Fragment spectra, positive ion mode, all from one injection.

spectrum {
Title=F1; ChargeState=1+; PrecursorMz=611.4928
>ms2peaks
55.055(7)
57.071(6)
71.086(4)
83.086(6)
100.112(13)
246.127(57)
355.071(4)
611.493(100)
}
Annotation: Small ions: 100.112 C6H14N+, 83.086 C6H11+, 71.086 C5H11+, 57.071 C4H9+, 55.055 C4H7+. tR 9.0 min.

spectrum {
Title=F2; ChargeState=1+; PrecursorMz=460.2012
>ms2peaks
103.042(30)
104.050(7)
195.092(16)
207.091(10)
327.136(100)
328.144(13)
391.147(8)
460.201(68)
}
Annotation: Small ions: 104.050 C7H6N+. tR 6.0 min.

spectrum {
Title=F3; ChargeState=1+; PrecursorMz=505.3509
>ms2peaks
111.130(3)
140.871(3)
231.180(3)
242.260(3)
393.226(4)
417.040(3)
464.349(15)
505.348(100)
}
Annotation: Tentative formulas, best first: C34H49OS+, score 0.34. tR 9.0 min.

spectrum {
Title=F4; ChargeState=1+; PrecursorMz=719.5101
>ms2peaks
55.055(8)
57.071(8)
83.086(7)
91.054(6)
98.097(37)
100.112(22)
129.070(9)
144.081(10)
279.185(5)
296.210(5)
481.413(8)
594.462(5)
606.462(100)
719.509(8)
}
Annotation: Small ions: 144.081 C10H10N+, 129.070 C10H9+, 100.112 C6H14N+, 98.097 C6H12N+, 91.054 C7H7+, 83.086 C6H11+, 57.071 C4H9+, 55.055 C4H7+. tR 9.2 min.

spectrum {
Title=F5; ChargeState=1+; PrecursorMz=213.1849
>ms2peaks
55.055(19) <C4H7+ loss of C9H18O2>
57.071(10) <C4H9+ loss of C9H16O2>
67.055(9) <C5H7+ loss of C8H18O2>
69.070(44) <C5H9+ loss of C8H16O2>
79.055(8) <C6H7+ loss of C7H18O2>
81.070(31) <C6H9+ loss of C7H16O2>
93.070(22) <C7H9+ loss of C6H16O2>
95.086(17) <C7H11+ loss of C6H14O2>
97.065(14) <C6H9O+ loss of C7H16O>
97.102(20) <C7H13+ loss of C6H12O2>
111.117(9) <C8H15+ loss of C5H10O2>
121.101(31)
139.112(100) <C9H15O+ loss of C4H10O>
157.122(29) <C9H17O2+ loss of C4H8>
}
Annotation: Ion C13H25O2+, likely [M+H]+ of C13H24O2; structure open. tR 8.1 min.

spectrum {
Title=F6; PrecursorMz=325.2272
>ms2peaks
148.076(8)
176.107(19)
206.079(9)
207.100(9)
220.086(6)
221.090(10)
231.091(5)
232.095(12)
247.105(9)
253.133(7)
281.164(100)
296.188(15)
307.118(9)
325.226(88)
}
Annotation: Tentative formulas, best first: C21H29N2O+, score 0.50. tR 6.5 min.

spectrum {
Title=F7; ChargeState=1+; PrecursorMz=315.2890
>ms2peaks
57.071(35) <C4H9+>
67.055(10) <C5H7+>
69.070(35) <C5H9+>
71.086(37) <C5H11+>
73.029(67) <C3H5O2+>
81.070(34) <C6H9+>
91.039(36) <C3H7O3+>
93.070(26) <C7H9+>
97.102(18) <C7H13+>
121.101(45) <C9H13+ loss of C10H26O3>
139.112(46) <C9H15O+ loss of C10H24O2>
185.117(17)
203.128(100)
259.191(36)
}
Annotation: Ion C19H39O3+, likely [M+H]+ of C19H38O3; structure open. A better scan would help confirm this. tR 9.1 min.
Chance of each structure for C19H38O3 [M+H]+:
  hexadecyl 3-hydroxypropanoate, CCCCCCCCCCCCCCCCOC(=O)CCO (19%)
  hexadecyl 2-hydroxypropanoate, CCCCCCCCCCCCCCCCOC(=O)C(C)O (5%)
  other (76%)

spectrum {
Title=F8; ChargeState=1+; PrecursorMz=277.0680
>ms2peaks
57.071(10)
84.960(24)
115.054(29) <C9H7+ loss of C9H6OS>
121.011(26) <C7H5S+ loss of C11H8O>
171.026(12) <C11H7S+ loss of C7H6O>
212.946(15)
215.085(39) <C17H11+ loss of CH2OS>
216.093(35) <C17H12+•>
230.957(12)
234.050(16) <C16H10S+•>
235.169(8)
247.056(12)
249.073(15) <C17H13S+ loss of CO>
277.068(100) <precursor>
}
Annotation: Ion C18H13OS+, likely [M+H]+ of C18H12OS; structure open. tR 5.8 min.

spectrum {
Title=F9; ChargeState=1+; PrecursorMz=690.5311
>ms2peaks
150.077(26) <C5H12NO4+>
164.093(100) <C6H14NO4+>
690.527(13) <precursor>
}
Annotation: Best ion formula, uncertain: C41H72NO7+. tR 9.4 min.

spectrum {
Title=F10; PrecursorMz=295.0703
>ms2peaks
138.976(33) <C6H4PS+ loss of C12H12>
156.987(3)
174.998(26)
183.035(7) <C12H8P+ loss of C6H8S>
185.052(3) <C12H10P+ loss of C6H6S>
217.023(70) <C12H10PS+ (piece *P(=S)(c1ccccc1)c1ccccc1)>
295.070(100) <precursor>
}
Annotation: [M+H]+ of C18H15PS, probably Triphenylphosphine sulfide, S=P(c1ccccc1)(c1ccccc1)c1ccccc1. Class: Benzene and substituted derivatives. tR 6.5 min.
Chance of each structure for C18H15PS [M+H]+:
  Triphenylphosphine sulfide, S=P(c1ccccc1)(c1ccccc1)c1ccccc1 (80%)
  2-diphenylphosphanylbenzenethiol, Sc1ccccc1P(c1ccccc1)c1ccccc1 (4%)
  other (16%)

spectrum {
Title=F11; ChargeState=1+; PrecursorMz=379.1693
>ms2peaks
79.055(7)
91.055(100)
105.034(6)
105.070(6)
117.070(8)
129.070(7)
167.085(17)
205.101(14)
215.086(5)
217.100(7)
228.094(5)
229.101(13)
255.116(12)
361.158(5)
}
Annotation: Tentative formulas, best first: C19H27N2O4S+, score 0.67. The first would be C19H26N2O4S as [M+H]+. If C19H27N2O4S+: main product ions: 361.158 C19H25N2O3S+, 255.116 C12H19N2O2S+, 217.100 C9H17N2O2S+, 129.070 C10H9+, 117.070 C9H9+, 105.070 C8H9+, 105.034 C7H5O+, 91.055 C7H7+, 79.055 C6H7+. tR 7.0 min.

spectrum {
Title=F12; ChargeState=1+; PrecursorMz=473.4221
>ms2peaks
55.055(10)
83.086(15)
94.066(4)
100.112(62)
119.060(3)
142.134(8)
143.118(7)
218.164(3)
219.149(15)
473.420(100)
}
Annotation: Tentative formulas, best first: C29H53N4O+, score 0.60. The first would be C29H52N4O as [M+H]+. If C29H53N4O+: main product ions: 219.149 C13H19N2O+, 218.164 C13H20N3+, 143.118 C7H15N2O+, 142.134 C7H16N3+, 119.060 C7H7N2+, 100.112 C6H14N+, 94.066 C6H8N+, 83.086 C6H11+, 55.055 C4H7+. tR 7.3 min.

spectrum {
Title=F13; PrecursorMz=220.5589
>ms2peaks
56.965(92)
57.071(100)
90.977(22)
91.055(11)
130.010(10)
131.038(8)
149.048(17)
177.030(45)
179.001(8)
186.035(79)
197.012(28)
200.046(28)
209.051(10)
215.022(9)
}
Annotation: No confident match or formula. tR 6.9 min.

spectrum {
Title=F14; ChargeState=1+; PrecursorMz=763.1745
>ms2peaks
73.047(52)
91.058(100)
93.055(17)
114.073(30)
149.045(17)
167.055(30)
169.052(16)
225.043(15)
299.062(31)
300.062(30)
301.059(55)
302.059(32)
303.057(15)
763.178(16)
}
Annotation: Small ions: 93.055 C3H9O3+. tR 10.6 min.

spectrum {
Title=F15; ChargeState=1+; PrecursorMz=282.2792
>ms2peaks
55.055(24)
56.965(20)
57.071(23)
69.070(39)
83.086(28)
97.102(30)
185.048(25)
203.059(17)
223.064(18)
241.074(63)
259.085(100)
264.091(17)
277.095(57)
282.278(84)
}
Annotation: Ion formula C18H36NO+; adduct and structure open. tR 8.0 min.

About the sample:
MS platform: Q Exactive Plus
Sample metadata: state: OK; method: C18 reverse phase, positive mode, Q Exactive Plus; setting: city: McLoud; extract: methanol/dichloromethane/ethyl acetate/acetonitrile 1:1:1:1; material: backyard soil
Study: Universtiy of Oklahoma USA soils 2019
MassIVE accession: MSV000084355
